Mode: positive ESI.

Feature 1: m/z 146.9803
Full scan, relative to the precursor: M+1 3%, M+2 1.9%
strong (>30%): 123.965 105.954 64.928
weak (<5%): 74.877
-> Likely inorganic or metal-containing ion. (p = 0.65). RT = 686 s Energy setting: 30.

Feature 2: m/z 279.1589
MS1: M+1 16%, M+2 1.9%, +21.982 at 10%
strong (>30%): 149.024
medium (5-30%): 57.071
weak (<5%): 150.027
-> Assigned ions: 149.024 C8H5O3+, 57.071 C4H9+. [M+H]+ of C16H22O4; a weak lead is Dibutyl phthalate, CCCCOC(=O)c1ccccc1C(=O)OCCCC or something close to it. Likely class: Benzene and substituted derivatives. (p = 0.68). RT = 688 s Energy setting: 30.
Structure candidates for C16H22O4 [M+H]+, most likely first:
Dibutyl phthalate, CCCCOC(=O)c1ccccc1C(=O)OCCCC: 0.68
Diisobutyl phthalate, CC(C)COC(=O)c1ccccc1C(=O)OCC(C)C: 0.09
other: 0.23

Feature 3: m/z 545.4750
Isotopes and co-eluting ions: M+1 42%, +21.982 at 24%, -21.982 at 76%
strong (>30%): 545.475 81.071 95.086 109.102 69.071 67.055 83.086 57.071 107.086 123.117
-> Tentative formulas, best first: C32H65O6+ (score 0.35, explains 97%); C36H65OS+ (score 0.11, explains 100%). Small ions: 109.102 C8H13+, 95.086 C7H11+, 81.071 C6H9+. RT = 689 s Energy setting: 30.

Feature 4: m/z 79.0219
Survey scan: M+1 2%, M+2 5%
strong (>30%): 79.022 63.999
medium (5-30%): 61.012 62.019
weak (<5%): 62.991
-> Ion formula probably C2H7OS+. (p = 0.90). RT = 689 s Energy setting: 30.
Structure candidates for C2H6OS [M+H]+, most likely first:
Dimethyl sulfoxide, C[S+](C)[O-]: 0.41
2-Mercaptoethanol, OCCS: 0.04
other: 0.55

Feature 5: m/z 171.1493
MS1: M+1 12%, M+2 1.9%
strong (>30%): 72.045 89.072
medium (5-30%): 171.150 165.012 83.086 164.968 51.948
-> Ion C9H19N2O+, likely [M+H]+ of C9H18N2O; structure open. (p = 0.88). RT = 691 s Energy setting: 30.
Structure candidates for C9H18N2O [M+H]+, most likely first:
3-Cyclohexyl-1,1-dimethylurea, CN(C)C(=O)NC1CCCCC1: 0.14
other: 0.86

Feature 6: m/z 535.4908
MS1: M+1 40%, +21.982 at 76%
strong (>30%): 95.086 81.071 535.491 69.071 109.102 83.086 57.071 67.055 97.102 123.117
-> Tentative formulas, best first: C35H67OS+ (score 0.42, explains 100%). Small ions: 95.086 C7H11+, 81.071 C6H9+, 69.071 C5H9+. RT = 691 s Energy setting: 30.

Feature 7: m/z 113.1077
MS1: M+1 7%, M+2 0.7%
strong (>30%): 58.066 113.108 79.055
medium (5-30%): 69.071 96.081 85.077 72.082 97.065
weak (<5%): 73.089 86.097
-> Fragment formulas: 96.081 C6H10N+, 85.077 C4H9N2+, 72.082 C4H10N+, 69.071 C5H9+, 58.066 C3H8N+. Ion C6H13N2+, likely [M+H]+ of C6H12N2; structure open. (p = 0.73). RT = 693 s Energy setting: 30.

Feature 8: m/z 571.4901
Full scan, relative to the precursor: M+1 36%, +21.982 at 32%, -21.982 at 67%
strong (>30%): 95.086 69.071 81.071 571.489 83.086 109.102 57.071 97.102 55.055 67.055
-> Small ions: 95.086 C7H11+, 81.071 C6H9+, 69.071 C5H9+. RT = 693 s Energy setting: 30.

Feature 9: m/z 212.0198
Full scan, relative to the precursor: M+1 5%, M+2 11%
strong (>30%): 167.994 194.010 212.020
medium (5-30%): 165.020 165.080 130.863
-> [M+H]+ of C9H9NOS2; best candidate, uncertain: 2-(1,3-benzothiazol-2-ylsulfanyl)ethanol, OCCSc1nc2ccccc2s1. A better scan would help confirm this. (p = 0.56). RT = 694 s Energy setting: 30.
Structure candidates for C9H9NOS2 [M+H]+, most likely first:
2-(1,3-benzothiazol-2-ylsulfanyl)ethanol, OCCSc1nc2ccccc2s1: 0.56
other: 0.44

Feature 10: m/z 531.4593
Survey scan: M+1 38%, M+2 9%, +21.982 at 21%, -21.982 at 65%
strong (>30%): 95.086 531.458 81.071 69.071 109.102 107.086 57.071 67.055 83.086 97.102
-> Tentative formulas, best first: C31H63O6+ (score 0.28, explains 96%); C35H63OS+ (score 0.14, explains 96%). Small ions: 95.086 C7H11+, 81.071 C6H9+, 69.071 C5H9+. RT = 695 s Energy setting: 30.

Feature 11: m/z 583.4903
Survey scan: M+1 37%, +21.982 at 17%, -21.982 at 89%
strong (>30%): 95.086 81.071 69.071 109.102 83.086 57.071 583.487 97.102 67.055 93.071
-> Small ions: 95.086 C7H11+, 81.071 C6H9+, 69.071 C5H9+. RT = 695 s Energy setting: 30.

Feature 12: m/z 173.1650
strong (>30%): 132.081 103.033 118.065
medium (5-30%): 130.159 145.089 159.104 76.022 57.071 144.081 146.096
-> Ion formula probably C9H21N2O+. The call may need more than this one scan. Much of the strong signal is not assigned to this ion. The spectrum may be mixed. RT = 696 s Energy setting: 30.

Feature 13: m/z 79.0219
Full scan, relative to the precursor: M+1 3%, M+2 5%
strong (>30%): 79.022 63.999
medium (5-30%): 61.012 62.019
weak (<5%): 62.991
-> Ion formula probably C2H7OS+. (p = 0.90). RT = 697 s Energy setting: 30.
Structure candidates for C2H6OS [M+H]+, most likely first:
Dimethyl sulfoxide, C[S+](C)[O-]: 0.41
2-Mercaptoethanol, OCCS: 0.04
other: 0.55

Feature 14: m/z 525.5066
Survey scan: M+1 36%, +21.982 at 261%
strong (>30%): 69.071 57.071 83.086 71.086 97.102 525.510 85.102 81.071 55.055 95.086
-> Main product ions: 83.086 C6H11+, 69.071 C5H9+, 57.071 C4H9+. Ion formula probably C34H69OS+. (p = 0.60). RT = 697 s Energy setting: 30.

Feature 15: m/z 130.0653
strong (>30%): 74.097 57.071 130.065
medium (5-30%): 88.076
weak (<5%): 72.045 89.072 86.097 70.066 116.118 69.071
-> Small ions: 57.071 C4H9+. The spectrum may be mixed. RT = 698 s Energy setting: 30.

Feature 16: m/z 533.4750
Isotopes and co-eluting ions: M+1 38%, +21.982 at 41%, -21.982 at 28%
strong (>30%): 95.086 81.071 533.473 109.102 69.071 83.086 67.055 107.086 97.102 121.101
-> Tentative formulas, best first: C31H65O6+ (score 0.27, explains 100%); C35H65OS+ (score 0.12, explains 100%). Small ions: 109.102 C8H13+, 95.086 C7H11+, 81.071 C6H9+. RT = 698 s Energy setting: 30.

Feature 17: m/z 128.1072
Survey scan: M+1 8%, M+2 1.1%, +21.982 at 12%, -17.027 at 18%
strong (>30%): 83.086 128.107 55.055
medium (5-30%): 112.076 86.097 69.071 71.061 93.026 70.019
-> Main product ions: 112.076 C6H10NO+, 83.086 C6H11+, 55.055 C4H7+. [M+H]+ of C7H13NO; best candidate, uncertain: N-Cyclohexylformamide, O=CNC1CCCCC1. (p = 0.54). RT = 700 s Energy setting: 30.
Structure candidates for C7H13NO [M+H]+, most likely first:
N-Cyclohexylformamide, O=CNC1CCCCC1: 0.54
Cyclohexanecarboxamide, NC(=O)C1CCCCC1: 0.04
other: 0.42

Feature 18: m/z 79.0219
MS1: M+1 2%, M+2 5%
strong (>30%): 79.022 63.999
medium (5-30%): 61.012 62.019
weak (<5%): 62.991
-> Ion formula probably C2H7OS+. (p = 0.90). RT = 705 s Energy setting: 30.
Structure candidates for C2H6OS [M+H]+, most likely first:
Dimethyl sulfoxide, C[S+](C)[O-]: 0.41
2-Mercaptoethanol, OCCS: 0.04
other: 0.55

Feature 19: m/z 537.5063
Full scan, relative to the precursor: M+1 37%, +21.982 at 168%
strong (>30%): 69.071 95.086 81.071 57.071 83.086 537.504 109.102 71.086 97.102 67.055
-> Tentative formulas, best first: C35H69OS+ (score 0.42, explains 98%). Small ions: 95.086 C7H11+, 81.071 C6H9+, 69.071 C5H9+. RT = 707 s Energy setting: 30.

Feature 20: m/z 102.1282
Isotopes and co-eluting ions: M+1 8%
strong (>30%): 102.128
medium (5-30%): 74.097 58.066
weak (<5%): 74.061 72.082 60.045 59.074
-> Assigned ions: 74.097 C4H12N+, 72.082 C4H10N+, 58.066 C3H8N+. Likely Triethylamine, CCN(CC)CC (C6H15N, [M+H]+). Likely class: Organonitrogen compounds. (p = 0.76). RT = 708 s Energy setting: 30.
Structure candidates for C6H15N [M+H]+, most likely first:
Triethylamine, CCN(CC)CC: 0.76
other: 0.24

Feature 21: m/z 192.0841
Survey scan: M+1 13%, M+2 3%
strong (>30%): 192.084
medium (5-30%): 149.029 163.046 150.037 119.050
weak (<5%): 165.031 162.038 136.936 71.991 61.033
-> Composition C11H14NS+; not identified further. A better scan would help confirm this. (p = 0.97). RT = 708 s Energy setting: 30.

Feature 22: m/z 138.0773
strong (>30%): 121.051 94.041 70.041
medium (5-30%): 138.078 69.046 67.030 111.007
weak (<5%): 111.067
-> Assigned ions: 121.051 C5H5N4+, 94.041 C4H4N3+, 69.046 C3H5N2+, 67.030 C3H3N2+. Ion C5H8N5+, likely [M+H]+ of C5H7N5; structure open. (p = 0.73) The spectrum may be mixed. RT = 709 s Energy setting: 30.

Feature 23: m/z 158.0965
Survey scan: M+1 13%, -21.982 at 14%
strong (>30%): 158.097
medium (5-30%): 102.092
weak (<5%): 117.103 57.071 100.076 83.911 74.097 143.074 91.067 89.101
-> Ion formula probably C11H12N+. A better scan would help confirm this. RT = 709 s Energy setting: 30.

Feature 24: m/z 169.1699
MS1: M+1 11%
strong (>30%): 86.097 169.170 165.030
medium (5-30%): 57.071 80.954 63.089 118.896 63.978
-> Peaks explained: 86.097 C5H12N+, 57.071 C4H9+. Ion C10H21N2+, likely [M+H]+ of C10H20N2; structure open. (p = 0.70). RT = 710 s Energy setting: 30.
Structure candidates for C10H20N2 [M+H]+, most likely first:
4-Piperidinopiperidine, C1CCN(C2CCNCC2)CC1: 0.29
2-[butyl(methyl)amino]-3-methylbutanenitrile, CCCCN(C)C(C#N)C(C)C: 0.05
other: 0.66

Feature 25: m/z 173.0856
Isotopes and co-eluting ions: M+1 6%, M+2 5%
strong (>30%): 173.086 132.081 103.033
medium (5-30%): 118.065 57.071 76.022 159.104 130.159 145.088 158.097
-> Main product ions: 103.033 C3H7N2S+, 76.022 C2H6NS+, 57.071 C4H9+. Ion formula probably C6H13N4S+. RT = 711 s Energy setting: 30.

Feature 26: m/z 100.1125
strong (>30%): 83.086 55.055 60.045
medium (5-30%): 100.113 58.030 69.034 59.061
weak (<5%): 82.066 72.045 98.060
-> Ion formula probably C6H14N+. The call may need more than this one scan. (p = 0.76) The spectrum may be mixed. RT = 711 s Energy setting: 30.

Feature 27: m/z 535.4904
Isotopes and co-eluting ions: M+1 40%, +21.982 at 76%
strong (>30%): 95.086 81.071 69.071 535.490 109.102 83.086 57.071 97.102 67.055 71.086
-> Tentative formulas, best first: C35H67OS+ (score 0.42, explains 100%). Small ions: 95.086 C7H11+, 81.071 C6H9+, 69.071 C5H9+. RT = 712 s Energy setting: 30.

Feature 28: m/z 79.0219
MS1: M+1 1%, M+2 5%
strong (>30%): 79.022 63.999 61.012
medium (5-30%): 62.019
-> Ion formula probably C2H7OS+. (p = 0.90). RT = 712 s Energy setting: 30.
Structure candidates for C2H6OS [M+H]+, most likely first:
Dimethyl sulfoxide, C[S+](C)[O-]: 0.41
2-Mercaptoethanol, OCCS: 0.04
other: 0.55

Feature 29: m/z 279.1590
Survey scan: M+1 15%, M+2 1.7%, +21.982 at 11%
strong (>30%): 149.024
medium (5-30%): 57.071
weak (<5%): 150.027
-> Fragments: 149.024 C8H5O3+, 57.071 C4H9+. [M+H]+ of C16H22O4; a weak lead is Dibutyl phthalate, CCCCOC(=O)c1ccccc1C(=O)OCCCC or something close to it. Likely class: Benzene and substituted derivatives. (p = 0.68). RT = 714 s Energy setting: 30.
Structure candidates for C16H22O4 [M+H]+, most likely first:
Dibutyl phthalate, CCCCOC(=O)c1ccccc1C(=O)OCCCC: 0.68
Diisobutyl phthalate, CC(C)COC(=O)c1ccccc1C(=O)OCC(C)C: 0.09
other: 0.23

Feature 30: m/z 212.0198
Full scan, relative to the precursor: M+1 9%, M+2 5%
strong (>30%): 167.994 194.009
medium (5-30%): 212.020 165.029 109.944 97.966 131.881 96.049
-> [M+H]+ of C9H9NOS2; best candidate, uncertain: 2-(1,3-benzothiazol-2-ylsulfanyl)ethanol, OCCSc1nc2ccccc2s1. A better scan would help confirm this. (p = 0.56). RT = 715 s Energy setting: 30.
Structure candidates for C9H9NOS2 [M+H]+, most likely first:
2-(1,3-benzothiazol-2-ylsulfanyl)ethanol, OCCSc1nc2ccccc2s1: 0.56
other: 0.44

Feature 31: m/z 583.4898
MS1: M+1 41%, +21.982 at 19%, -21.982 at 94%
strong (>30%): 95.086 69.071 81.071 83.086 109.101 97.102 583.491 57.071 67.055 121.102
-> Small ions: 95.086 C7H11+, 81.071 C6H9+, 69.071 C5H9+. RT = 715 s Energy setting: 30.

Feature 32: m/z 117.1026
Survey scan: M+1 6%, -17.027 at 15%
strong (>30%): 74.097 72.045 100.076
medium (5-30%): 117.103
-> Peaks explained: 74.097 C4H12N+, 72.045 C3H6NO+. Likely 1,1-diethylurea, CCN(CC)C(N)=O (C5H12N2O, [M+H]+). Likely class: Organic carbonic acids and derivatives. (p = 0.75). RT = 717 s Energy setting: 30.
Structure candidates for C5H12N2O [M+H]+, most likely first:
1,1-diethylurea, CCN(CC)C(N)=O: 0.75
other: 0.25

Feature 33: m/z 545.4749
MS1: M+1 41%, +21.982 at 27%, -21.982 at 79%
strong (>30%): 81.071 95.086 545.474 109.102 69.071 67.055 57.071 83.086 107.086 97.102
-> Tentative formulas, best first: C32H65O6+ (score 0.70, explains 100%). The first would be C32H64O6 as [M+H]+. Small ions: 109.102 C8H13+, 95.086 C7H11+, 81.071 C6H9+. RT = 717 s Energy setting: 30.

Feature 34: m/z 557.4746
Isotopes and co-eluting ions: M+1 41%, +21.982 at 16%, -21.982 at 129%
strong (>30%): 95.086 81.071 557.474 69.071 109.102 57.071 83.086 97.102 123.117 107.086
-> Small ions: 95.086 C7H11+, 81.071 C6H9+, 69.071 C5H9+. RT = 719 s Energy setting: 30.

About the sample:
Organism or sample type: Homo sapiens
MS platform: Thermo Q Exactive Orbitrap
Method: positive mode, reversed phase
Time: 24 h
Material: cultured cells
Strain: T24 bladder cancer cell line
Sample: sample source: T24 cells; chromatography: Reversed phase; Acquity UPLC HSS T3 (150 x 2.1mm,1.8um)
Project: Multilevel Plasticity and Altered Glycosylation Drive Aggressiveness in Hypoxic and Glucose-Deprived Bladder Cancer Cells
Repository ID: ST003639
